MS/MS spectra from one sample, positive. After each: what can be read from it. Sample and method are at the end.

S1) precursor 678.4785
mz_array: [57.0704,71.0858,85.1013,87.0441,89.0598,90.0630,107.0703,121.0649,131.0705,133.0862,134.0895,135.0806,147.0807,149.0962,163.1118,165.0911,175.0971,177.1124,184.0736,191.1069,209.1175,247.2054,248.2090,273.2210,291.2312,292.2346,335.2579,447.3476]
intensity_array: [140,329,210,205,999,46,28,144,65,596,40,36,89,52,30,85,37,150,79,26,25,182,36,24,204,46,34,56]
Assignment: Tentatively CCCCCCCCCc1ccc(OCCOCCOCCOCCOCCOCCOCCOCCOCCOCCO)cc1 or a related isomer (C35H64O11, [M+NH4]+). Confidence 0.52. Elutes at 325 s.
Structure candidates for C35H64O11 [M+NH4]+, most likely first: CCCCCCCCCc1ccc(OCCOCCOCCOCCOCCOCCOCCOCCOCCOCCO)cc1 0.17; CCCCCCC(C)(C)c1ccc(OCCOCCOCCOCCOCCOCCOCCOCCOCCOCCO)cc1 0.14; CC(C)CC(C)CC(C)c1ccc(OCCOCCOCCOCCOCCOCCOCCOCCOCCOCCO)cc1 0.06; something else 0.63
Assigned peaks: 57.0704: C4H9+; 71.0858: C5H11+; 85.1013: C6H13+; 87.0441: C4H7O2+; 89.0598: C4H9O2+; 121.0649: C8H9O+; 131.0705: C6H11O3+; 133.0862: C6H13O3+; 147.0807: C10H11O+; 149.0962: C10H13O+; 165.0911: C10H13O2+; 177.1124: C8H17O4+; 247.2054: C17H27O+; 291.2312: C19H31O2+

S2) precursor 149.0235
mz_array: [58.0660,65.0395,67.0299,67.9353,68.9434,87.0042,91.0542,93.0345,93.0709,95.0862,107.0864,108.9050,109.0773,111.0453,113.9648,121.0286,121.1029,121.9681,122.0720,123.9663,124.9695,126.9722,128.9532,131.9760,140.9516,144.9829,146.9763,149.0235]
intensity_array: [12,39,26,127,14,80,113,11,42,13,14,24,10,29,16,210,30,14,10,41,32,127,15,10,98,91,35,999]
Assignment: Ion formula C8H5O3+; adduct and structure open. Possibly formed in the source. Elutes at 326 s.

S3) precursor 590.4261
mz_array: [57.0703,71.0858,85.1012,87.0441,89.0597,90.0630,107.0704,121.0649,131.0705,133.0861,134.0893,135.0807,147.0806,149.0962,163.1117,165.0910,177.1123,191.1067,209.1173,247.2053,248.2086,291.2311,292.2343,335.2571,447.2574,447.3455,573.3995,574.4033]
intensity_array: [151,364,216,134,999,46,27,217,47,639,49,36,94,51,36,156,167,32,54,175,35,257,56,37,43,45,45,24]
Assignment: Tentatively CCCCCCCCCc1ccc(OCCOCCOCCOCCOCCOCCOCCOCCO)cc1 or a related isomer (C31H56O9, [M+NH4]+). Confidence 0.52. Elutes at 327 s.
Structure candidates for C31H56O9 [M+NH4]+, most likely first: CCCCCCCCCc1ccc(OCCOCCOCCOCCOCCOCCOCCOCCO)cc1 0.30; CCCCCCC(C)(C)c1ccc(OCCOCCOCCOCCOCCOCCOCCOCCO)cc1 0.20; something else 0.50
Assigned peaks: 57.0703: C4H9+; 71.0858: C5H11+; 85.1012: C6H13+; 87.0441: C4H7O2+; 121.0649: C8H9O+; 131.0705: C6H11O3+; 147.0806: C10H11O+; 149.0962: C10H13O+; 165.0910: C10H13O2+; 209.1173: C12H17O3+; 247.2053: C17H27O+; 291.2311: C19H31O2+; 447.2574: C22H39O9+; 447.3455: C28H47O4+; 573.3995: C31H57O9+ (NH3 lost)

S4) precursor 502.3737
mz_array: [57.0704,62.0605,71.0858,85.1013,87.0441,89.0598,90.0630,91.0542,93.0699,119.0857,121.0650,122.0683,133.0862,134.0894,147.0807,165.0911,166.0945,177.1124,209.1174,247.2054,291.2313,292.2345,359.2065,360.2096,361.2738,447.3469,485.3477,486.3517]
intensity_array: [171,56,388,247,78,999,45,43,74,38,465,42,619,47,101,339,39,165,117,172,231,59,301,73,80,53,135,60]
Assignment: Tentatively CCCCCCCCCc1ccc(OCCOCCOCCOCCOCCOCCO)cc1 or a related isomer (C27H48O7, [M+NH4]+). Likely class: Benzene and substituted derivatives. Confidence 0.51. Elutes at 328 s.
Structure candidates for C27H48O7 [M+NH4]+, most likely first: CCCCCCC(C)(C)c1ccc(OCCOCCOCCOCCOCCOCCO)cc1 0.21; CCCCCCCCCc1ccc(OCCOCCOCCOCCOCCOCCO)cc1 0.14; something else 0.65
Assigned peaks: 57.0704: C4H9+; 71.0858: C5H11+; 85.1013: C6H13+; 87.0441: C4H7O2+; 91.0542: C7H7+; 93.0699: C7H9+; 121.0650: C8H9O+; 147.0807: C10H11O+; 165.0911: C10H13O2+; 209.1174: C12H17O3+; 247.2054: C17H27O+; 359.2065: C18H31O7+; 485.3477: C27H49O7+ (NH3 lost)

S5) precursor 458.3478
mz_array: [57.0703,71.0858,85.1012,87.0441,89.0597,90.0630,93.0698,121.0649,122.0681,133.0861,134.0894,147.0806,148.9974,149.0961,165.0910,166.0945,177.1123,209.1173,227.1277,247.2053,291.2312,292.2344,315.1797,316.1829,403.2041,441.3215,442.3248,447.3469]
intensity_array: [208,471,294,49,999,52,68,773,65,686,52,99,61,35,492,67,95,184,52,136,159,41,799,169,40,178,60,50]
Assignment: Tentatively CCCCCCCCCc1ccc(OCCOCCOCCOCCOCCO)cc1 or a related isomer (C25H44O6, [M+NH4]+). Confidence 0.51. Elutes at 328 s.
Structure candidates for C25H44O6 [M+NH4]+, most likely first: CCCCCCC(C)(C)c1ccc(OCCOCCOCCOCCOCCO)cc1 0.28; CCCCCCCCCc1ccc(OCCOCCOCCOCCOCCO)cc1 0.14; something else 0.58
Assigned peaks: 57.0703: C4H9+; 71.0858: C5H11+; 85.1012: C6H13+; 87.0441: C4H7O2+; 93.0698: C7H9+; 121.0649: C8H9O+; 147.0806: C10H11O+; 165.0910: C10H13O2+; 209.1173: C12H17O3+; 227.1277: C12H19O4+; 247.2053: C17H27O+; 315.1797: C16H27O6+; 441.3215: C25H45O6+ (NH3 lost)

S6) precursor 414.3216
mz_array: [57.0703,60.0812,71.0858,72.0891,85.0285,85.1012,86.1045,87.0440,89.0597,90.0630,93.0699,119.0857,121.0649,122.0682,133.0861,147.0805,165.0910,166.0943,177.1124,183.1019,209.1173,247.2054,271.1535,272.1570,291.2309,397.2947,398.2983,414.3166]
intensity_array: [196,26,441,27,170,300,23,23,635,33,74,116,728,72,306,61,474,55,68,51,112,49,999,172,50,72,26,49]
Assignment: Tentatively nonoxynol 4, CCCCCCCCCc1ccc(OCCOCCOCCOCCO)cc1 or a related isomer (C23H40O5, [M+NH4]+). Confidence 0.51. Elutes at 329 s.
Structure candidates for C23H40O5 [M+NH4]+, most likely first: CCCCCCC(C)(C)c1ccc(OCCOCCOCCOCCO)cc1 0.30; nonoxynol 4, CCCCCCCCCc1ccc(OCCOCCOCCOCCO)cc1 0.19; something else 0.51
Assigned peaks: 57.0703: C4H9+; 71.0858: C5H11+; 85.0285: C4H5O2+; 85.1012: C6H13+; 93.0699: C7H9+; 119.0857: C9H11+; 121.0649: C8H9O+; 147.0805: C10H11O+; 165.0910: C10H13O2+; 183.1019: C10H15O3+; 209.1173: C12H17O3+; 271.1535: C14H23O5+; 397.2947: C23H41O5+ (NH3 lost)

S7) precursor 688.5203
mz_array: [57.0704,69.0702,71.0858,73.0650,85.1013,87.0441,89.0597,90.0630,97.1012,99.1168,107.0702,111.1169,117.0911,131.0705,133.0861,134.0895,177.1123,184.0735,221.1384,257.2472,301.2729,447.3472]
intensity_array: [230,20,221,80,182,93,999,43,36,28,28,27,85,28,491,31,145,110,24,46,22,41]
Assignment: Tentatively CCCCCCCCCCCCOCCOCCOCCOCCOCCOCCOCCOCCOCCOCCOCCO or a related isomer (C34H70O12, [M+NH4]+). Likely class: Organooxygen compounds. Confidence 0.56. Elutes at 329 s.
Structure candidates for C34H70O12 [M+NH4]+, most likely first: CCCCCCCCCCCCOCCOCCOCCOCCOCCOCCOCCOCCOCCOCCOCCO 0.56; something else 0.44
Assigned peaks: 57.0704: C4H9+; 71.0858: C5H11+; 73.0650: C4H9O+; 85.1013: C6H13+; 87.0441: C4H7O2+; 89.0597: C4H9O2+; 117.0911: C6H13O2+; 133.0861: C6H13O3+; 177.1123: C8H17O4+; 184.0735: C9H12O4+•; 257.2472: C16H33O2+

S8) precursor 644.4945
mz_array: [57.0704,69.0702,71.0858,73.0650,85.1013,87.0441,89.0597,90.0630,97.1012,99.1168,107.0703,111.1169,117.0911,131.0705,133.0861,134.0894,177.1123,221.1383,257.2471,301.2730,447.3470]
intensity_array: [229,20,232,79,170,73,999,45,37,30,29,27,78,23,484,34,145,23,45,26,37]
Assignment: Tentatively CCCCCCCCCCCCOCCOCCOCCOCCOCCOCCOCCOCCOCCOCCO or a related isomer (C32H66O11, [M+NH4]+). Likely class: Organooxygen compounds. Confidence 0.54. Elutes at 330 s.
Structure candidates for C32H66O11 [M+NH4]+, most likely first: CCCCCCCCCCCCOCCOCCOCCOCCOCCOCCOCCOCCOCCOCCO 0.54; something else 0.46
Assigned peaks: 57.0704: C4H9+; 71.0858: C5H11+; 73.0650: C4H9O+; 85.1013: C6H13+; 87.0441: C4H7O2+; 89.0597: C4H9O2+; 117.0911: C6H13O2+; 133.0861: C6H13O3+; 177.1123: C8H17O4+; 257.2471: C16H33O2+

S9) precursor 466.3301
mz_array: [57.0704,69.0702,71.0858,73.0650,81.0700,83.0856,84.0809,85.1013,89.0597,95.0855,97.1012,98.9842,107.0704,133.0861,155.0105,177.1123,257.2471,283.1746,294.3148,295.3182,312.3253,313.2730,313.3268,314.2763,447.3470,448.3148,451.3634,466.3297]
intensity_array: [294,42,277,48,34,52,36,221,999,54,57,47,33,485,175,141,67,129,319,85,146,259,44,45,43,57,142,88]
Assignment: Tentatively the lipid LPE O-18:1 (C23H48NO6P, [M+H]+). A better scan would help confirm this. Confidence 0.54. Elutes at 331 s.
Assigned peaks: 57.0704: C4H9+; 69.0702: C5H9+; 71.0858: C5H11+; 73.0650: C4H9O+; 83.0856: C6H11+; 85.1013: C6H13+; 95.0855: C7H11+; 97.1012: C7H13+; 98.9842: H4O4P+; 155.0105: C3H8O5P+; 257.2471: C16H33O2+; 294.3148: C20H40N+; 312.3253: C20H42NO+; 313.2730: C19H37O3+; 466.3297: C23H49NO6P+ (precursor)

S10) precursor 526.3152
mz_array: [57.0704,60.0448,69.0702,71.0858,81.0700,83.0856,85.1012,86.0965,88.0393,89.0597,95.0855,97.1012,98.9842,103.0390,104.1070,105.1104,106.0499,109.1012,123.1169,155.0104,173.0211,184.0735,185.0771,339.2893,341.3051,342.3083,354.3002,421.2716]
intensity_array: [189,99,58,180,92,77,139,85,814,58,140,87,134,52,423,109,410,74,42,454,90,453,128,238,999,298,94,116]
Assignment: Tentatively the lipid LPS 18:0 (C24H48NO9P, [M+H]+). A better scan would help confirm this. Confidence 0.62. Elutes at 331 s.
Assigned peaks: 57.0704: C4H9+; 60.0448: C2H6NO+; 69.0702: C5H9+; 71.0858: C5H11+; 81.0700: C6H9+; 83.0856: C6H11+; 85.1012: C6H13+; 86.0965: C5H12N+; 88.0393: C3H6NO2+; 89.0597: C4H9O2+; 95.0855: C7H11+; 97.1012: C7H13+; 98.9842: H4O4P+; 103.0390: C4H7O3+; 104.1070: C5H14NO+; 106.0499: C3H8NO3+; 109.1012: C8H13+; 123.1169: C9H15+; 155.0104: C3H8O5P+; 173.0211: C3H10O6P+; 184.0735: C5H15NO4P+; 339.2893: C21H39O3+; 341.3051: C21H41O3+; 354.3002: C21H40NO3+; 421.2716: C21H42O6P+

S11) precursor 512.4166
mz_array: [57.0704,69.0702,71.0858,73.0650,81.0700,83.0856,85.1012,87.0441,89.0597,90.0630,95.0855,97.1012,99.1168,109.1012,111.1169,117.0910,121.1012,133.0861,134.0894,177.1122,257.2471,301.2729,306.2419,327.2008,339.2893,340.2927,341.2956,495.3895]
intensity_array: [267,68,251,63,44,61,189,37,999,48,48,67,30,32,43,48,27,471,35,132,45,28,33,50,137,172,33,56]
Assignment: Tentatively Dodecylheptaglycol, CCCCCCCCCCCCOCCOCCOCCOCCOCCOCCOCCO or a related isomer (C26H54O8, [M+NH4]+). Likely class: Organooxygen compounds. Confidence 0.52. Elutes at 332 s.
Structure candidates for C26H54O8 [M+NH4]+, most likely first: Dodecylheptaglycol, CCCCCCCCCCCCOCCOCCOCCOCCOCCOCCOCCO 0.52; something else 0.48
Assigned peaks: 57.0704: C4H9+; 69.0702: C5H9+; 71.0858: C5H11+; 73.0650: C4H9O+; 81.0700: C6H9+; 83.0856: C6H11+; 85.1012: C6H13+; 89.0597: C4H9O2+; 95.0855: C7H11+; 97.1012: C7H13+; 111.1169: C8H15+; 117.0910: C6H13O2+; 133.0861: C6H13O3+; 177.1122: C8H17O4+; 257.2471: C16H33O2+; 327.2008: C14H31O8+; 495.3895: C26H55O8+ (NH3 lost)

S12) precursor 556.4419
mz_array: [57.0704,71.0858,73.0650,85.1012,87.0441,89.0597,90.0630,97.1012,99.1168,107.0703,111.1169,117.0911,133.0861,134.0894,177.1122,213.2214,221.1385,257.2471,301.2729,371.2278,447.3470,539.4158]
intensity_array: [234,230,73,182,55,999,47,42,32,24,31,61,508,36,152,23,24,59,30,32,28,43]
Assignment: Likely Octaethylene glycol monododecyl ether, CCCCCCCCCCCCOCCOCCOCCOCCOCCOCCOCCOCCO or a close isomer (C28H58O9, [M+NH4]+). Likely class: Organooxygen compounds. Confidence 0.74. Elutes at 332 s.
Structure candidates for C28H58O9 [M+NH4]+, most likely first: Octaethylene glycol monododecyl ether, CCCCCCCCCCCCOCCOCCOCCOCCOCCOCCOCCOCCO 0.74; something else 0.26
Assigned peaks: 57.0704: C4H9+; 71.0858: C5H11+; 73.0650: C4H9O+; 85.1012: C6H13+; 87.0441: C4H7O2+; 89.0597: C4H9O2+; 97.1012: C7H13+; 117.0911: C6H13O2+; 133.0861: C6H13O3+; 177.1122: C8H17O4+; 257.2471: C16H33O2+; 539.4158: C28H59O9+ (NH3 lost)

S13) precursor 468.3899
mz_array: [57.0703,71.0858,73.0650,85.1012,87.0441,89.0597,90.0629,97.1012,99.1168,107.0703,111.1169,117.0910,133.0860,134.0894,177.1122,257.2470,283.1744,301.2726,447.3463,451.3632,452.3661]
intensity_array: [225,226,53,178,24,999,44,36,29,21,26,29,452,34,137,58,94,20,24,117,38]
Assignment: Tentatively Hexaethylene glycol monododecyl ether, CCCCCCCCCCCCOCCOCCOCCOCCOCCOCCO or a related isomer (C24H50O7, [M+NH4]+). Confidence 0.57. Elutes at 333 s.
Structure candidates for C24H50O7 [M+NH4]+, most likely first: Hexaethylene glycol monododecyl ether, CCCCCCCCCCCCOCCOCCOCCOCCOCCOCCO 0.57; something else 0.43
Assigned peaks: 57.0703: C4H9+; 71.0858: C5H11+; 73.0650: C4H9O+; 85.1012: C6H13+; 257.2470: C16H33O2+; 283.1744: C12H27O7+; 451.3632: C24H51O7+ (NH3 lost)

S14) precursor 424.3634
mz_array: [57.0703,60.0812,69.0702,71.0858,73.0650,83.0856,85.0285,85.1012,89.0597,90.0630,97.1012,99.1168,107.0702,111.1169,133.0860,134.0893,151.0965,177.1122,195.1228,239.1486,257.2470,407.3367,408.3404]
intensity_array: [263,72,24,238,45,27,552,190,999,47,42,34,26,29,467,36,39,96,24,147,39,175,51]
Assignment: Tentatively Laureth-5, CCCCCCCCCCCCOCCOCCOCCOCCOCCO or a related isomer (C22H46O6, [M+NH4]+). Likely class: Organooxygen compounds. Confidence 0.68. Elutes at 333 s.
Structure candidates for C22H46O6 [M+NH4]+, most likely first: Laureth-5, CCCCCCCCCCCCOCCOCCOCCOCCOCCO 0.68; something else 0.32
Assigned peaks: 57.0703: C4H9+; 71.0858: C5H11+; 73.0650: C4H9O+; 85.0285: C4H5O2+; 85.1012: C6H13+; 97.1012: C7H13+; 239.1486: C10H23O6+; 407.3367: C22H47O6+ (NH3 lost)

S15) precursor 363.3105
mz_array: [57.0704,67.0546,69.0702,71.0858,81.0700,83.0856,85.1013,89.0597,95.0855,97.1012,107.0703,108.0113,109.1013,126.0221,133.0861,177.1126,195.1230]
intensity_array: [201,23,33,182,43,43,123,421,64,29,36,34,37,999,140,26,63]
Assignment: Tentatively 3,6,9,12-Tetraoxatetracosan-1-ol, CCCCCCCCCCCCOCCOCCOCCOCCO or a related isomer (C20H42O5, [M+H]+). Confidence 0.58. Elutes at 335 s.
Structure candidates for C20H42O5 [M+H]+, most likely first: 3,6,9,12-Tetraoxatetracosan-1-ol, CCCCCCCCCCCCOCCOCCOCCOCCO 0.58; 2-[2-[2-[2-(3-methylundecoxy)ethoxy]ethoxy]ethoxy]ethanol, CCCCCCCCC(C)CCOCCOCCOCCOCCO 0.04; 2-[2-[2-[2-(5-methylundecoxy)ethoxy]ethoxy]ethoxy]ethanol, CCCCCCC(C)CCCCOCCOCCOCCOCCO 0.03; something else 0.35
Assigned peaks: 57.0704: C4H9+; 71.0858: C5H11+; 81.0700: C6H9+; 83.0856: C6H11+; 85.1013: C6H13+; 95.0855: C7H11+; 195.1230: C8H19O5+

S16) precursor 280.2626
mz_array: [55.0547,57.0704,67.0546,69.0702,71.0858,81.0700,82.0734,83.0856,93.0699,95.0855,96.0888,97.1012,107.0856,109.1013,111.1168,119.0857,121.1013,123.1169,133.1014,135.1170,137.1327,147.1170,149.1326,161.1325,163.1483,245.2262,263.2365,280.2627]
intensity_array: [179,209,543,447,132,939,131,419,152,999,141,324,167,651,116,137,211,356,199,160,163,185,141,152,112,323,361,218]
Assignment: Best ion formula, uncertain: C18H34NO+. Confidence 0.80. Elutes at 336 s.
Assigned peaks: 55.0547: C4H7+; 57.0704: C4H9+; 67.0546: C5H7+; 69.0702: C5H9+; 71.0858: C5H11+; 81.0700: C6H9+; 83.0856: C6H11+; 93.0699: C7H9+; 95.0855: C7H11+; 97.1012: C7H13+; 107.0856: C8H11+; 109.1013: C8H13+; 111.1168: C8H15+; 119.0857: C9H11+; 121.1013: C9H13+; 123.1169: C9H15+; 133.1014: C10H13+; 135.1170: C10H15+; 137.1327: C10H17+; 147.1170: C11H15+; 149.1326: C11H17+; 163.1483: C12H19+; 245.2262: C18H29+ (H2O + NH3 lost); 263.2365: C18H31O+ (NH3 lost); 280.2627: C18H34NO+ (precursor)

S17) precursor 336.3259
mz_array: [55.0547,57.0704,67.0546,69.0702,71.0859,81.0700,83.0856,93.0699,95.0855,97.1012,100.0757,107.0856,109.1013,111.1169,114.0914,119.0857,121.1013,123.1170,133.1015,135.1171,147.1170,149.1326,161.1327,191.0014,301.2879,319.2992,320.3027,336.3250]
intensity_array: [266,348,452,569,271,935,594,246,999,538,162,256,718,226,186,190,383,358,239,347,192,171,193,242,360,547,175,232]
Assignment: Tentatively the lipid FA 22:2 amide (C22H41NO, [M+H]+). Confidence 0.61. Elutes at 336 s.
Assigned peaks: 55.0547: C4H7+; 57.0704: C4H9+; 67.0546: C5H7+; 69.0702: C5H9+; 71.0859: C5H11+; 81.0700: C6H9+; 83.0856: C6H11+; 93.0699: C7H9+; 95.0855: C7H11+; 97.1012: C7H13+; 100.0757: C5H10NO+; 107.0856: C8H11+; 109.1013: C8H13+; 111.1169: C8H15+; 114.0914: C6H12NO+; 119.0857: C9H11+; 121.1013: C9H13+; 123.1170: C9H15+; 133.1015: C10H13+; 135.1171: C10H15+; 147.1170: C11H15+; 149.1326: C11H17+; 161.1327: C12H17+; 301.2879: C22H37+ (H2O + NH3 lost); 319.2992: C22H39O+ (NH3 lost); 336.3250: C22H42NO+ (precursor)

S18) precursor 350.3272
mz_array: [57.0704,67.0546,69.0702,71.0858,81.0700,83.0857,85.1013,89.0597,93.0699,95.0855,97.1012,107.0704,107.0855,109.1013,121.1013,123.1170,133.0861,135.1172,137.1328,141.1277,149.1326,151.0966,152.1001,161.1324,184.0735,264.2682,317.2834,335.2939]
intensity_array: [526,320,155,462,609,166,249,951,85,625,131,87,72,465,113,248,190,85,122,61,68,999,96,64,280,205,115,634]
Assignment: Best ion formula, uncertain: C19H44NO4+. Confidence 0.88. Elutes at 337 s.
Assigned peaks: 57.0704: C4H9+; 67.0546: C5H7+; 69.0702: C5H9+; 71.0858: C5H11+; 81.0700: C6H9+; 83.0857: C6H11+; 85.1013: C6H13+; 93.0699: C7H9+; 95.0855: C7H11+; 97.1012: C7H13+; 107.0704: C4H11O3+; 107.0855: C8H11+; 109.1013: C8H13+; 121.1013: C9H13+; 123.1170: C9H15+; 135.1172: C10H15+; 137.1328: C10H17+; 141.1277: C9H17O+; 149.1326: C11H17+; 151.0966: C6H15O4+; 161.1324: C12H17+; 264.2682: C18H34N+ (CH10O4 lost)

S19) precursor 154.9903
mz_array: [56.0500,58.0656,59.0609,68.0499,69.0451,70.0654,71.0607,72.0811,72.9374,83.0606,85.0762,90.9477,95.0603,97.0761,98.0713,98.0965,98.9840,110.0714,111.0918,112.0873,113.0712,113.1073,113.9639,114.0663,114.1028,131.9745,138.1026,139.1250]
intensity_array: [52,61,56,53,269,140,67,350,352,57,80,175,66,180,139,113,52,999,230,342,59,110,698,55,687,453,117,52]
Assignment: Reads as iron adduct ion (FeC4H7N2O+). Confidence 0.95. Elutes at 339 s.

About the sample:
Sample origin: Mus musculus
Instrument: Q-Exactive
Study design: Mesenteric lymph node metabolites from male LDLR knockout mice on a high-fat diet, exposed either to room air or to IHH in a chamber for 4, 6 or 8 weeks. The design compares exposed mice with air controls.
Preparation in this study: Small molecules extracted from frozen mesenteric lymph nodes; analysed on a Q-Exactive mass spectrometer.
Material: mesenteric lymph node
Genotype: LDLR knockout
Medium: high-fat diet
Study: Mouse Mesenteric Lymph Node Metabolites
Accession: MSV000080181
